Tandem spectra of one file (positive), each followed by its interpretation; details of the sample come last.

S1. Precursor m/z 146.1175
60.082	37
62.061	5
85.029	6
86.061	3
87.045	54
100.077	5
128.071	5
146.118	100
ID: Fragments with one fitting formula: 100.077 C5H10NO+, 87.045 C4H7O2+, 86.061 C4H8NO+, 62.061 C2H8NO+. RT = 589 s

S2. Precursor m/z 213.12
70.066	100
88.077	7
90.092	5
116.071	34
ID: Fragments with one fitting formula: 116.071 C5H10NO2+, 90.092 C4H12NO+, 88.077 C4H10NO+, 70.066 C4H8N+. Often a marker: 70.066 (proline immonium); isomers are possible. RT = 591 s

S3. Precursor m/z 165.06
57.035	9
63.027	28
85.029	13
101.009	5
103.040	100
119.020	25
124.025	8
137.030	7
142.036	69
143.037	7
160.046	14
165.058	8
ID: Fragments with one fitting formula: 103.040 C4H7O3+. RT = 592 s

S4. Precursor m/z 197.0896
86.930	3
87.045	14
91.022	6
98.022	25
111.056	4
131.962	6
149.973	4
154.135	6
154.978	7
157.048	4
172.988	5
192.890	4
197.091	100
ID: Fragments with one fitting formula: 87.045 C4H7O2+. RT = 595 s

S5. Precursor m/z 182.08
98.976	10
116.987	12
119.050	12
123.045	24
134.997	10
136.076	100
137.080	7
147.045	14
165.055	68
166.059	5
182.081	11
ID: Fragments with one fitting formula: 136.076 C8H10NO+, 123.045 C7H7O2+. Often a marker: 136.076 (tyrosine immonium); isomers are possible. RT = 596 s

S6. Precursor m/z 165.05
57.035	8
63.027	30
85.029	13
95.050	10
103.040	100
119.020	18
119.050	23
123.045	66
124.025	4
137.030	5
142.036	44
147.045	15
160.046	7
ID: Reads as magnesium adduct ion (MgC6H9N2O2+). RT = 596 s

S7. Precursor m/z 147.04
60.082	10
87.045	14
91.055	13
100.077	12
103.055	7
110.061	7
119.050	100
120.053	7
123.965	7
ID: Unassigned. RT = 599 s

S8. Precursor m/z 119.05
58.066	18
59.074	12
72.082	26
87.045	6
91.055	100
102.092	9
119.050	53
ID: Fragments with one fitting formula: 91.055 C7H7+, 72.082 C4H10N+. Often a marker: 91.055 (benzyl or tropylium); isomers are possible. RT = 601 s

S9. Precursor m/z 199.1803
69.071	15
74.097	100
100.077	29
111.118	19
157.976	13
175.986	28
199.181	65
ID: Fragments with one fitting formula: 111.118 C8H15+, 100.077 C5H10NO+, 74.097 C4H12N+, 69.071 C5H9+. RT = 603 s

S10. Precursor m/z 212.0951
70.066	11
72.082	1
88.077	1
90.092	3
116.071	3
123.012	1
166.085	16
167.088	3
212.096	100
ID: Fragments with one fitting formula: 90.092 C4H12NO+, 88.077 C4H10NO+, 72.082 C4H10N+, 70.066 C4H8N+. Often a marker: 70.066 (proline immonium); isomers are possible. RT = 604 s

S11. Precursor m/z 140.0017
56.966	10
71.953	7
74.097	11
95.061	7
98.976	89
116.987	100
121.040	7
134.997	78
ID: Likely inorganic or metal-containing ion. RT = 605 s

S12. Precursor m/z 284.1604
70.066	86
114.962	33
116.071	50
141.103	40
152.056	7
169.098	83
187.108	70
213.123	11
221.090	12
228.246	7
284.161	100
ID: Fragments with one fitting formula: 169.098 C8H13N2O2+, 116.071 C5H10NO2+, 70.066 C4H8N+. Often a marker: 70.066 (proline immonium); isomers are possible. RT = 606 s

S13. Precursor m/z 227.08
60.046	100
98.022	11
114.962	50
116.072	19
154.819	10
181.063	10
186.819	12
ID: Fragments with one fitting formula: 116.072 C5H10NO2+, 60.046 C2H6NO+. RT = 607 s

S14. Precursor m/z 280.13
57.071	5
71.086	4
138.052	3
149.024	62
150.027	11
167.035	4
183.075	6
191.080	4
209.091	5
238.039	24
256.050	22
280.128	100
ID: Fragments with one fitting formula: 71.086 C5H11+, 57.071 C4H9+. RT = 607 s

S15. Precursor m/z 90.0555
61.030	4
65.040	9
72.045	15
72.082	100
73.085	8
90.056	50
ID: Fragments with one fitting formula: 72.045 C3H6NO+. RT = 613 s

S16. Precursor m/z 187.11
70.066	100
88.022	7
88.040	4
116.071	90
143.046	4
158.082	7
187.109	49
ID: Fragments with one fitting formula: 158.082 C7H12NO3+, 116.071 C5H10NO2+, 70.066 C4H8N+. Often a marker: 70.066 (proline immonium); isomers are possible. RT = 615 s

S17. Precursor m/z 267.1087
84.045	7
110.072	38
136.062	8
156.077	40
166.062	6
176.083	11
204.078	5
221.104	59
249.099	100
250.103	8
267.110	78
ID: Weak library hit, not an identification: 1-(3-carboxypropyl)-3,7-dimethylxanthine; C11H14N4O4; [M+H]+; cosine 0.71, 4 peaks. Fragments with one fitting formula: 84.045 C4H6NO+. RT = 616 s

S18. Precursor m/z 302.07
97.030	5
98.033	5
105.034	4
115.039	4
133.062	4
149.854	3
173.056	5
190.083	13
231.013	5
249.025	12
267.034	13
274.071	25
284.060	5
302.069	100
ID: Fragments with one fitting formula: 115.039 C5H7O3+, 97.030 C5H5O2+. RT = 616 s

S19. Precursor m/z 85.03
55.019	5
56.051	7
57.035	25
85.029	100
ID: Unknown. RT = 617 s

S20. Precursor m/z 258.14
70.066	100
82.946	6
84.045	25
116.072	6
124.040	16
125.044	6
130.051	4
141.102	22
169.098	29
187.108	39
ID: No confident match or formula. RT = 618 s

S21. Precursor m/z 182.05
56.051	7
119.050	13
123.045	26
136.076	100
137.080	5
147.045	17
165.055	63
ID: Fragments with one fitting formula: 136.076 C8H10NO+. Often a marker: 136.076 (tyrosine immonium); isomers are possible. RT = 618 s

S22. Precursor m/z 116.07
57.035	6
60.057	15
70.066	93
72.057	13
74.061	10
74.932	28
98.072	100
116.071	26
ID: Fragments with one fitting formula: 74.061 C3H8NO+, 70.066 C4H8N+. Often a marker: 70.066 (proline immonium); isomers are possible. RT = 618 s

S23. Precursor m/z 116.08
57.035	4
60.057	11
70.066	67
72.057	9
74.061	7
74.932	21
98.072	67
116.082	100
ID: Not annotated. RT = 621 s

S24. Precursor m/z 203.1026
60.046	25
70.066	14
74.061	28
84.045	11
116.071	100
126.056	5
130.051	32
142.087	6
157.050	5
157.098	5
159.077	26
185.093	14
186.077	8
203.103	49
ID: Fragments with one fitting formula: 159.077 C6H11N2O3+, 130.051 C5H8NO3+, 116.071 C5H10NO2+, 84.045 C4H6NO+, 74.061 C3H8NO+, 70.066 C4H8N+. RT = 621 s

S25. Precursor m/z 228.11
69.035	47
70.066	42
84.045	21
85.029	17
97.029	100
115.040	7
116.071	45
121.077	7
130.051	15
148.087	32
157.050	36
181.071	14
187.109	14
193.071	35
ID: Fragments with one fitting formula: 148.087 C8H10N3+, 121.077 C7H9N2+, 84.045 C4H6NO+, 70.066 C4H8N+, 69.035 C4H5O+. Often a marker: 84.045 (glutamate or glutamine fragment), 70.066 (proline immonium); isomers are possible. RT = 621 s

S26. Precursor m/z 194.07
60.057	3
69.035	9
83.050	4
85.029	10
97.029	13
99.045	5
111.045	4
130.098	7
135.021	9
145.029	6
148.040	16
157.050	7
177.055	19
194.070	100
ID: Fragments with one fitting formula: 99.045 C5H7O2+, 85.029 C4H5O2+, 83.050 C5H7O+, 69.035 C4H5O+. RT = 622 s

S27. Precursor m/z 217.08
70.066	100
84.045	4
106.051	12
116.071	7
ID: Fragments with one fitting formula: 116.071 C5H10NO2+, 106.051 C3H8NO3+. RT = 623 s

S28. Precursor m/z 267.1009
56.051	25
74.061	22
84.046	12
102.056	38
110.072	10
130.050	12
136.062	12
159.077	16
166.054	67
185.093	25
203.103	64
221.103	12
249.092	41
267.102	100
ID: Fragments with one fitting formula: 130.050 C5H8NO3+, 102.056 C4H8NO2+, 84.046 C4H6NO+, 74.061 C3H8NO+, 56.051 C3H6N+. Often a marker: 84.046 (glutamate or glutamine fragment); isomers are possible. RT = 624 s

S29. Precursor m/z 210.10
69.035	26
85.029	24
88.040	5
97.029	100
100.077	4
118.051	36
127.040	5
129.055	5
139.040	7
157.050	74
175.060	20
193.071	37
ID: Fragments with one fitting formula: 139.040 C7H7O3+, 88.040 C3H6NO2+. RT = 624 s

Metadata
Mass spectrometer: Q Exactive
Preparation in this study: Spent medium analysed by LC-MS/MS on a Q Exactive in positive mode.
Run type: medium control
Material: spent medium
Treatment: no bacteria (control)
Method: Q Exactive, positive mode, LC-MS/MS
Project: Avena isolates exudates uptake
